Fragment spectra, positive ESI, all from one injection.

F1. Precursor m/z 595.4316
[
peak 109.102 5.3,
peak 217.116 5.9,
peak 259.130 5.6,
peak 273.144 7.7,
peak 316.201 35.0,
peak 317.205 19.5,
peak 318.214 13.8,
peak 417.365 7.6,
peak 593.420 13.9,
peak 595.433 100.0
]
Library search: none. No confident formula. Small ions: 109.102 C8H13+. RT = 789 s

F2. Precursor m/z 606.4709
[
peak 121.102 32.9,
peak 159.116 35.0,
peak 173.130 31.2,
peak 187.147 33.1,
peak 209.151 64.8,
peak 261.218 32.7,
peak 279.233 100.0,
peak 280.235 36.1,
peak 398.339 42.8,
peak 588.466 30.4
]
Ion formula probably C36H64NO6+. RT = 741 s.
Peak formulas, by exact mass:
121.102 C9H13+
159.116 C12H15+
173.130 C13H17+
187.147 C14H19+
209.151 C13H21O2+
261.218 C18H29O+
279.233 C18H31O2+
398.339 C27H44NO+
588.466 C36H62NO5+ (loss of H2O)

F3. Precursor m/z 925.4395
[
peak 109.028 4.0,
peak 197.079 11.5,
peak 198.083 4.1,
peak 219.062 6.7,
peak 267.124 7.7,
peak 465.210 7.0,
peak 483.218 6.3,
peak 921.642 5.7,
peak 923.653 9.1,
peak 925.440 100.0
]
Ion formula probably C44H70NaO19+. RT = 794 s.
Possible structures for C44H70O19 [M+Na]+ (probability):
CC(C)C(=O)OCC1OC(OC2(COC(=O)C(C)C)OC(COC(=O)C(C)C)C(OC(=O)C(C)C)C2OC(=O)C(C)C)C(OC(=O)C(C)C)C(OC(=O)C(C)C)C1OC(=O)C(C)C (22%)
CC(C)C(=O)OCC1OC(OC2C(COC(=O)C(C)C)OC(OC(=O)C(C)C)C(OC(=O)C(C)C)C2OC(=O)C(C)C)C(OC(=O)C(C)C)C(OC(=O)C(C)C)C1OC(=O)C(C)C (5%)
something else (73%)
Peak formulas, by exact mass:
109.028 C6H5O2+
267.124 C14H19O5+
925.440 C44H70NaO19+ (precursor)

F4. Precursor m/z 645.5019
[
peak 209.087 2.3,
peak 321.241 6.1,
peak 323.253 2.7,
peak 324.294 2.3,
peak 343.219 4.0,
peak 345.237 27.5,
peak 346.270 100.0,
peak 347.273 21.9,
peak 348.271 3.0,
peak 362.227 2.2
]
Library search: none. Tentative formulas, best first: C35H69N2O8+, score 0.11. RT = 624 s

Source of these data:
The study covers: Homo sapiens, Rattus norvegicus
MS platform: maXis
Preparation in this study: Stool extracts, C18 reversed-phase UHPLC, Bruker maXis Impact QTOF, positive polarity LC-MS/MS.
Material: stool
Method: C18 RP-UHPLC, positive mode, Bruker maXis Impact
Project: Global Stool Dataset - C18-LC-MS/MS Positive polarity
